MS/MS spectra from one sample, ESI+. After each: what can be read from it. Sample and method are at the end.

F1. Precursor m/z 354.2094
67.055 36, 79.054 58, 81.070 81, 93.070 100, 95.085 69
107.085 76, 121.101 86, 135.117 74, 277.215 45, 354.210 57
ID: Tentative composition C19H32NO3S+. It comes off at 4.6 min.

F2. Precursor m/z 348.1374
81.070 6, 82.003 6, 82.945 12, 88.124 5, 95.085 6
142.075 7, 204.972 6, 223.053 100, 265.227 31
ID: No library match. Formula: undetermined. Small ions: 95.085 C7H11+, 81.070 C6H9+. It comes off at 4.7 min.

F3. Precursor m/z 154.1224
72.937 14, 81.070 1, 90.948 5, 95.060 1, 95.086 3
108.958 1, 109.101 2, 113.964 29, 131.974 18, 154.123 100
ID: Ion formula C9H16NO+; adduct and structure open. It comes off at 4.6 min.

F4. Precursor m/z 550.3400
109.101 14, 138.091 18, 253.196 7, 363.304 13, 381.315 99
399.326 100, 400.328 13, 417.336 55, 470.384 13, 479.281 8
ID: Likely formula C27H48O8S ([M+NH4]+, ion C27H52NO8S+). It comes off at 4.7 min.

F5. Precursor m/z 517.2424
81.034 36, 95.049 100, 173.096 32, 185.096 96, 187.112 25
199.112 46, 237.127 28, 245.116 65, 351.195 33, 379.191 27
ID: Main product ions: 245.116 C15H17O3+, 199.112 C14H15O+, 185.096 C13H13O+, 95.049 C6H7O+. Likely formula C28H36O9 ([M+H]+, ion C28H37O9+). It comes off at 4.6 min.

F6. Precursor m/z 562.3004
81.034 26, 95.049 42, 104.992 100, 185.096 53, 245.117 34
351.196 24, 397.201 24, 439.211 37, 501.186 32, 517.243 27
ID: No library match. Formula: undetermined. Neutral losses: C2H7N to 517.243. Small ions: 95.049 C6H7O+, 81.034 C5H5O+. It comes off at 4.6 min.

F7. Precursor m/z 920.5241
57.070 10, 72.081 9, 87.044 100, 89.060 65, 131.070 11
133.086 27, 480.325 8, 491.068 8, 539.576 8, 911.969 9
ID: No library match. Formula: undetermined. Small ions: 133.086 C6H13O3+, 89.060 C4H9O2+, 87.044 C4H7O2+. Possible markers: 133.086 (polyethylene glycol unit), 89.060 (polyethylene glycol unit). It comes off at 4.9 min.

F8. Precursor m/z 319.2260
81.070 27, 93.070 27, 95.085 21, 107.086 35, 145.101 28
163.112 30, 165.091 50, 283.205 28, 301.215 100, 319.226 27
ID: Fragments: 283.205 C20H27O+, 165.091 C10H13O2+, 163.112 C11H15O+, 107.086 C8H11+. Ion formula C20H31O3+; adduct and structure open. It comes off at 4.9 min.

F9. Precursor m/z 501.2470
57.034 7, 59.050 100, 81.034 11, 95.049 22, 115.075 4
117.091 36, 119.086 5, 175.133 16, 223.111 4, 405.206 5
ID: Tentative composition C28H37O8+. A better scan would help confirm this. It comes off at 4.6 min.

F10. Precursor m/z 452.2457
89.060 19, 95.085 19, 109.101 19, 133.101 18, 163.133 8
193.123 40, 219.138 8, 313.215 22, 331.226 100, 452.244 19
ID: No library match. Formula: undetermined. Small ions: 109.101 C8H13+, 95.085 C7H11+, 89.060 C4H9O2+. Possible markers: 89.060 (polyethylene glycol unit). It comes off at 4.9 min.

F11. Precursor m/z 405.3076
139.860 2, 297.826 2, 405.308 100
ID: Ion formula C22H42N2NaO3+; adduct and structure open. This ion alone may not settle the call. It comes off at 4.6 min.

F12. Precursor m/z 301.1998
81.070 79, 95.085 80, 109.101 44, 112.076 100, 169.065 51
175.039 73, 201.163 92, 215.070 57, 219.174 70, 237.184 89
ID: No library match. Formula: undetermined. Neutral losses: CH2O2 + H2O to 237.184. Small ions: 112.076 C6H10NO+, 95.085 C7H11+, 81.070 C6H9+. It comes off at 4.6 min.

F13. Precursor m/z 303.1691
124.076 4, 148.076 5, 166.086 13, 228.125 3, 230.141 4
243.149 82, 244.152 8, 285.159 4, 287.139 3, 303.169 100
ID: [M+H]+ of C17H22N2O3; a weak lead is CCC1=C(C)C(=O)NC1=Cc1[nH]c(C)c(CCC(=O)O)c1C or something close to it. It comes off at 4.6 min.
Candidates for C17H22N2O3 [M+H]+, with the chance of each: CCC1=C(C)C(=O)NC1=Cc1[nH]c(C)c(CCC(=O)O)c1C: 0.29; CCC1=C(CC)C(=Cc2[nH]cc(CCC(=O)O)c2C)NC1=O: 0.05; CCC1=C(C)C(=O)NC1=Cc1cc(C)c(CCCC(=O)O)[nH]1: 0.04; not listed: 0.62

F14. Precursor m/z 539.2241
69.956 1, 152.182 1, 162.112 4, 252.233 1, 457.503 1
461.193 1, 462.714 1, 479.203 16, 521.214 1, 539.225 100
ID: Main product ions: 521.214 C28H34NaO8+, 479.203 C26H32NaO7+. Tentative composition C28H36NaO9+. It comes off at 4.6 min.

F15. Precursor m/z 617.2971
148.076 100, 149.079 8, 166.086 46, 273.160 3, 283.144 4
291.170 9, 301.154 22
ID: Tentative composition C34H41N4O7+. This ion alone may not settle the call. It comes off at 4.9 min.

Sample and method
Sample origin: Homo sapiens
MS platform: Q Exactive
Material: stool
Method: C18 RP UHPLC positive, Q Exactive
Treatment: stored in buffer
Title: Neurogerm Core buffer-stored samples.
